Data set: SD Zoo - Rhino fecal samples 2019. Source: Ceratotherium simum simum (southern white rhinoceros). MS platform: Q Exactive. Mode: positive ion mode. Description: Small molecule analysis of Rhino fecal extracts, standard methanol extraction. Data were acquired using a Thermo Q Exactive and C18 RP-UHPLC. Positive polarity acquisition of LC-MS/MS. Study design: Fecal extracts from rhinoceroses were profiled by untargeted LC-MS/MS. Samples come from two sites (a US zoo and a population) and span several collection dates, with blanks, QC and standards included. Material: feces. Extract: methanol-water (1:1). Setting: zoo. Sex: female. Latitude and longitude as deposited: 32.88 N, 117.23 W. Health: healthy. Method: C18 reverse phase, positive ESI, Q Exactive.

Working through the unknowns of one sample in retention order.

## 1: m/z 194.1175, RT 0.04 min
    58.0656=203 C3H8N+
    59.0735=10
    64.9693=10
    84.9599=48
    107.0492=27 C7H7O+ (loss of C4H9NO)
    135.0441=622 C8H7O2+ (loss of C3H9N)
    136.0474=20
    188.9248=12
    194.1177=1000 C11H16NO2+ (precursor)
Call: [M]+ of C11H16NO2; best candidate, uncertain: (4-carboxyphenyl)methyl-trimethylazanium, C[N+](C)(C)Cc1ccc(C(=O)O)cc1.
Possible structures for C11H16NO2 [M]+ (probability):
  (4-carboxyphenyl)methyl-trimethylazanium, C[N+](C)(C)Cc1ccc(C(=O)O)cc1, p=58%
  (3-carboxyphenyl)methyl-trimethylazanium, C[N+](C)(C)Cc1cccc(C(=O)O)c1, p=6%
  other, p=36%

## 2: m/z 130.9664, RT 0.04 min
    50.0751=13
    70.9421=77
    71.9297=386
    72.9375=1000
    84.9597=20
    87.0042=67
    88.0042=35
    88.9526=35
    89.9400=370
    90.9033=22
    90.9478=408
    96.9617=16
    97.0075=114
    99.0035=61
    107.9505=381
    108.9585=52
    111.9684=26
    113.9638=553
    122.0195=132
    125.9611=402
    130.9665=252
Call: Reads as inorganic or metal-containing ion.

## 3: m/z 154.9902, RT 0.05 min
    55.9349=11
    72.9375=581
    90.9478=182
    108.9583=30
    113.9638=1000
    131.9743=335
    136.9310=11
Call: Reads as inorganic or metal-containing ion.

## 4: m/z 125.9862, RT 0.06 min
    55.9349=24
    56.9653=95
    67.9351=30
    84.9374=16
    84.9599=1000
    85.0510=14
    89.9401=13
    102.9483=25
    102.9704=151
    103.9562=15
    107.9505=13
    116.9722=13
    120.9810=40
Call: Reads as calcium adduct ion (CaC3H4NO2+).

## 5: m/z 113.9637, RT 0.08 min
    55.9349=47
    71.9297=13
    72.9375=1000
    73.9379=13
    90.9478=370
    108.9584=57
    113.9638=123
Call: Reads as inorganic or metal-containing ion.

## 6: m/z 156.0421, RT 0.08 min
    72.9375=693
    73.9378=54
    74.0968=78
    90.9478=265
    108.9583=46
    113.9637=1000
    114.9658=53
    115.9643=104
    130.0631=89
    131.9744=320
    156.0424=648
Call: Reads as inorganic or metal-containing ion. This scan alone may not settle the call.

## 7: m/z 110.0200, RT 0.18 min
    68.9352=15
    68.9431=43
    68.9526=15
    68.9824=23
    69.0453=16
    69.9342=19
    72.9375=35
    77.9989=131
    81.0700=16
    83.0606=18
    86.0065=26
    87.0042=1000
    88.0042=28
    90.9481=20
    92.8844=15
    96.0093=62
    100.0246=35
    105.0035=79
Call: Reads as magnesium adduct ion (MgC2H4N3O+). This scan alone may not settle the call.

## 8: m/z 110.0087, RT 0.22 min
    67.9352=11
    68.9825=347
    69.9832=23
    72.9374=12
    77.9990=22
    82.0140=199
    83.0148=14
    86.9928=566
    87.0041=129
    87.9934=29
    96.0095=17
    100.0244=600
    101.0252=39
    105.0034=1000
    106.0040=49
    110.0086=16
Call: Reads as magnesium adduct ion (MgC3H4NO2+).

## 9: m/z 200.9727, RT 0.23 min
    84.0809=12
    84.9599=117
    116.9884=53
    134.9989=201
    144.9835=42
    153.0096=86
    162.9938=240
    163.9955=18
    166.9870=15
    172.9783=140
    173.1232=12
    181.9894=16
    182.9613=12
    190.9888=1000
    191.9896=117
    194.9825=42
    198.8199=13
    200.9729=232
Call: Reads as calcium adduct ion (CaC8H3NO3+).

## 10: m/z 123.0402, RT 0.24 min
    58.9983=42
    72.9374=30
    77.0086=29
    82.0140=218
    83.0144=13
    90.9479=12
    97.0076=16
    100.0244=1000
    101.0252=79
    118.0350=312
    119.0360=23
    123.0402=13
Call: Reads as magnesium adduct ion (MgC4H7N2O+).

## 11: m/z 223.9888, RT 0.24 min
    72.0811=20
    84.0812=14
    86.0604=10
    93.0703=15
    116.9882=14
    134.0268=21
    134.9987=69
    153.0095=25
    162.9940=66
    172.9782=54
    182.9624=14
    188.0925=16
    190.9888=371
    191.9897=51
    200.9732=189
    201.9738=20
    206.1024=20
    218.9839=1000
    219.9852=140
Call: Reads as metal adduct ion.

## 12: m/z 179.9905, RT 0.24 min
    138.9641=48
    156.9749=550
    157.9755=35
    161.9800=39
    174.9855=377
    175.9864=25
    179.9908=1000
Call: Reads as inorganic or metal-containing ion.

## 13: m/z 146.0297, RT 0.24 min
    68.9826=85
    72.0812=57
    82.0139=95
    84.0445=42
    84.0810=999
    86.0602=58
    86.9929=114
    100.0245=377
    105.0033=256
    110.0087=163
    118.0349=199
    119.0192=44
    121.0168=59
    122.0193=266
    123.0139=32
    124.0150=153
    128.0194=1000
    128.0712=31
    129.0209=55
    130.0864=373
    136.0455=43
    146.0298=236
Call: Reads as magnesium adduct ion (MgC3H8NO4+).

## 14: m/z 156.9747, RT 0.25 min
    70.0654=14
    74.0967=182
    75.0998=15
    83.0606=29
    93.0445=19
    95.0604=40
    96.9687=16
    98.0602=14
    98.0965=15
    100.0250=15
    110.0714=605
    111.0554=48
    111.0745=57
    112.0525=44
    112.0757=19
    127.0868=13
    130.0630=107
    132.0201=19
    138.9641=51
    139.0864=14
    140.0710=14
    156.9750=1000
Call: Unknown.

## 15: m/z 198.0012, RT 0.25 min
    84.9599=32
    88.9121=14
    95.0608=18
    114.8930=49
    138.9642=25
    156.9748=263 C3H2NaO6+ (loss of C2H3N)
    157.9755=20
    161.9797=38
    174.9858=150
    175.9867=17
    179.9909=1000 C5H3NNaO5+ (loss of H2O)
    180.9915=68
    198.0015=390 C5H5NNaO6+ (precursor)
Call: Ion C5H5NNaO6+, likely [M+Na]+ of C5H5NO6; structure open.
Possible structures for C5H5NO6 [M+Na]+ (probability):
  N=C(C(=O)O)C(C(=O)O)C(=O)O (in silico), p=11%
  O=C1NC(=O)C(O)(O)C(O)=C1O (in silico), p=4%
  other, p=85%

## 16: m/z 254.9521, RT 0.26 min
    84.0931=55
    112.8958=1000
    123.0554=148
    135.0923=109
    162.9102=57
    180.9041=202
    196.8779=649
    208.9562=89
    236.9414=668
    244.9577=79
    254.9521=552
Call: Reads as inorganic or metal-containing ion.

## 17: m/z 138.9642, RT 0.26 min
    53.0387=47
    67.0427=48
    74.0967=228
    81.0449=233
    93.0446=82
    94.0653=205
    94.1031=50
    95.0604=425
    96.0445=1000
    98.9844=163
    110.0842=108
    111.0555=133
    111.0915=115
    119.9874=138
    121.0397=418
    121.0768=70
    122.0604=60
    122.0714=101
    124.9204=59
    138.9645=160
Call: No annotation.

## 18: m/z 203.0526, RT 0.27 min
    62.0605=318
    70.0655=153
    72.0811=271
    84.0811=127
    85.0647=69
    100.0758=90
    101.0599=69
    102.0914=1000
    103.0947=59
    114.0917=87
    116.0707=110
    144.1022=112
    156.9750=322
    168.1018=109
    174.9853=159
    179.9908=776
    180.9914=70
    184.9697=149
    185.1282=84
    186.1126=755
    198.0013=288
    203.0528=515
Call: Fragments with one fitting formula: 101.0599 C5H9O2+.

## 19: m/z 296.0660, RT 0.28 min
    60.0239=36
    72.0807=35
    84.0809=98 C5H10N+
    86.0967=211 C5H12N+
    104.1071=1000 C5H14NO+ choline
    134.8703=37
    176.8945=126
    198.8761=407
    212.8525=201
    236.9926=314 C5H11KO6P+ (loss of C3H9N)
    259.7323=39
    296.0662=239 C8H20KNO6P+ (precursor)
Call: [M+K]+ of C8H20NO6P, probably Glycero-3-phosphocholine, C[N+](C)(C)CCOP(=O)([O-])OCC(O)CO.
Possible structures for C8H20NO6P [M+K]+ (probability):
  Glycero-3-phosphocholine, C[N+](C)(C)CCOP(=O)([O-])OCC(O)CO, p=89%
  other, p=11%

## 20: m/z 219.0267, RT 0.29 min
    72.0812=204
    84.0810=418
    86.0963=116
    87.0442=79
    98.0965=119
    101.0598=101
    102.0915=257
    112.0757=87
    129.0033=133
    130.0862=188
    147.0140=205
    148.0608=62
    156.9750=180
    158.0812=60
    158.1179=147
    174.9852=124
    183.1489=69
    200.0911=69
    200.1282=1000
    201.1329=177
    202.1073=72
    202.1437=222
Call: Unknown.

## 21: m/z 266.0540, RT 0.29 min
    55.0548=128 C4H7+
    70.0654=80 C4H8N+
    83.0494=97 C5H7O+
    84.0809=153 C5H10N+
    86.0968=99 C5H12N+
    87.0443=57 C4H7O2+
    98.9756=59
    101.0598=302 C5H9O2+
    104.1072=204
    114.8936=79
    116.0706=102 C5H10NO2+
    122.0712=93 C6H8N3+
    134.0326=283
    150.0067=861 C4H5KN3O+
    150.0551=327 C8H8NO2+
    166.0613=240 C7H8N3O2+ (loss of C2H5KO2)
    194.1004=65
    212.1290=64
    230.1020=110
    242.9607=133
    248.1124=113
    266.0536=1000 C9H13KN3O4+ (precursor)
Call: [M+K]+ of C9H13N3O4; best candidate, uncertain: Deoxycytidine, N=c1ccn(C2CC(O)C(CO)O2)c(O)n1.
Possible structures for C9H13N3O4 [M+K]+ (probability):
  Deoxycytidine, N=c1ccn(C2CC(O)C(CO)O2)c(O)n1, p=57%
  other, p=43%

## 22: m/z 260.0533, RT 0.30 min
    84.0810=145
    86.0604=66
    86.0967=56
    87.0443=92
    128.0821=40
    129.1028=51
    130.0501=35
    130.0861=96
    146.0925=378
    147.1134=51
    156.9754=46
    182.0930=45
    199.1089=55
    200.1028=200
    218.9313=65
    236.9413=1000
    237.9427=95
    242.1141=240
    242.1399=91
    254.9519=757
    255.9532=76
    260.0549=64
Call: Best ion formula, uncertain: C6H15NO8P+. This spectrum alone may not be enough to confirm it. Some main peaks are unassigned, so the spectrum may be mixed.
